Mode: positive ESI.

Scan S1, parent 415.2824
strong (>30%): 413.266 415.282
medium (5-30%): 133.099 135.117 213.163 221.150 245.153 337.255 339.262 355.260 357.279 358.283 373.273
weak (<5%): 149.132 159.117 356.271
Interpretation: Ion formula C24H40NaO4+; adduct and structure open. RT 360 s.

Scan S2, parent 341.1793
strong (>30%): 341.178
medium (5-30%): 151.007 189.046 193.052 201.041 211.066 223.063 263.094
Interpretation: Likely siloxane background ion. A better scan would help confirm this. Estimated probability 0.93. RT 459 s.

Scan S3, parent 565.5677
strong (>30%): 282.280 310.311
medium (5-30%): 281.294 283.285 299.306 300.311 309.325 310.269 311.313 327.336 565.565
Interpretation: [M+H]+ of C36H72N2O2; probably N-[2-(hexadecanoylamino)ethyl]octadecanamide, CCCCCCCCCCCCCCCCCC(=O)NCCNC(=O)CCCCCCCCCCCCCCC or a near isomer. Estimated probability 0.73. RT 572 s.
Assigned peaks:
  281.294 C18H37N2+
  282.280 C18H36NO+
  299.306 C18H39N2O+
  309.325 C20H41N2+
  310.311 C20H40NO+
  327.336 C20H43N2O+
  565.565 C36H73N2O2+ precursor
Ranked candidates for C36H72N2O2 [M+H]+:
  N-[2-(hexadecanoylamino)ethyl]octadecanamide, CCCCCCCCCCCCCCCCCC(=O)NCCNC(=O)CCCCCCCCCCCCCCC: 0.73
  none of these: 0.27

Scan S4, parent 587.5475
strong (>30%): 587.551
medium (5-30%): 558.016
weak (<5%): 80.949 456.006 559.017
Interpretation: Ion formula C36H72N2NaO2+; adduct and structure open. Another ion of the same compound would help confirm this. RT 575 s.

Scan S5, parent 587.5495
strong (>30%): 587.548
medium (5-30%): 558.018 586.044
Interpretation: Ion formula C36H72N2NaO2+; adduct and structure open. Another ion of the same compound would help confirm this. RT 576 s.

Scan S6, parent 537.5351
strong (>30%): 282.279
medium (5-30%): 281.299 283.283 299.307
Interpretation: Tentatively N-[2-(hexadecanoylamino)ethyl]hexadecanamide, CCCCCCCCCCCCCCCC(=O)NCCNC(=O)CCCCCCCCCCCCCCC or a related isomer (C34H68N2O2, [M+H]+). Estimated probability 0.66. RT 684 s.
Assigned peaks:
  282.279 C18H36NO+
Ranked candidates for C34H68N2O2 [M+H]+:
  N-[2-(hexadecanoylamino)ethyl]hexadecanamide, CCCCCCCCCCCCCCCC(=O)NCCNC(=O)CCCCCCCCCCCCCCC: 0.66
  none of these: 0.34

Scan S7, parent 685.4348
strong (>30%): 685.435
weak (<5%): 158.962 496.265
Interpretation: Best ion formula, uncertain: C42H63NaO4P+. Another ion of the same compound would help confirm this. RT 685 s.

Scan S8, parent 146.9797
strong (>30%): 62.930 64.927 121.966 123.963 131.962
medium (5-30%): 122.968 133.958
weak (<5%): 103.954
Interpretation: Likely inorganic or metal-containing ion. Estimated probability 0.80. RT 728 s.

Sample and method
Source: Mus musculus
MS platform: maXis
Study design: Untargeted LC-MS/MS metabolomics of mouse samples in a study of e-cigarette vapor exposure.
Extract: methanol
Method: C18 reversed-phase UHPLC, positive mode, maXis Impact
Title: SEED - - E-cig
